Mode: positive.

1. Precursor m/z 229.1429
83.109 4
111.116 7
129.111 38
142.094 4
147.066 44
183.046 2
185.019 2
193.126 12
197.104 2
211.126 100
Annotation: Ion formula probably C12H21O4+. A better scan would help confirm this. Some main peaks are unassigned, so the spectrum may be mixed. RT = 6.0 min

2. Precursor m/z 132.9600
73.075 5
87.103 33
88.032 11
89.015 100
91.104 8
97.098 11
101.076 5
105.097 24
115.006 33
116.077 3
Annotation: Reads as inorganic or metal-containing ion. A better scan would help confirm this. RT = 5.9 min

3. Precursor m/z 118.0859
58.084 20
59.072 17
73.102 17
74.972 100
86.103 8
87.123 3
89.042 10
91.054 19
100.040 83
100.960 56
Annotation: Ion formula probably C5H12NO2+. A better scan would help confirm this. Some main peaks are unassigned, so the spectrum may be mixed. RT = 6.0 min

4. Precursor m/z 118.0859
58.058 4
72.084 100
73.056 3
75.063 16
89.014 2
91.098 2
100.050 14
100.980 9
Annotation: Ion formula probably C5H12NO2+. RT = 5.9 min

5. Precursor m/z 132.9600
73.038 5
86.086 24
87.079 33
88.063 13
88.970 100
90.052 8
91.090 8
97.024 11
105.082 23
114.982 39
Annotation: Reads as inorganic or metal-containing ion. RT = 6.0 min

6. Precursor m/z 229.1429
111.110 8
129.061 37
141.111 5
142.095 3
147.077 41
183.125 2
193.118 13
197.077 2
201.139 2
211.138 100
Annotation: Ion formula probably C12H21O4+. A better scan would help confirm this. Some main peaks are unassigned, so the spectrum may be mixed. RT = 5.9 min

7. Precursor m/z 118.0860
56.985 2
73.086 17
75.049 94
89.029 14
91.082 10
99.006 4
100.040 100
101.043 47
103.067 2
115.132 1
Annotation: Ion formula probably C5H12NO2+. Some main peaks are unassigned, so the spectrum may be mixed. RT = 5.9 min

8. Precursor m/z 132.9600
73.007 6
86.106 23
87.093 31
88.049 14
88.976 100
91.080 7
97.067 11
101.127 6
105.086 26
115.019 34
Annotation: Reads as inorganic or metal-containing ion. A better scan would help confirm this. RT = 5.9 min

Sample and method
Organism or sample type: Homo sapiens
Mass spectrometer: LTQ Orbitrap Velos (Thermo Scientific)
Study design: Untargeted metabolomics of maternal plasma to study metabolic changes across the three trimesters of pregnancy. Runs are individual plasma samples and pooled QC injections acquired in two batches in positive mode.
Material: maternal plasma
Study: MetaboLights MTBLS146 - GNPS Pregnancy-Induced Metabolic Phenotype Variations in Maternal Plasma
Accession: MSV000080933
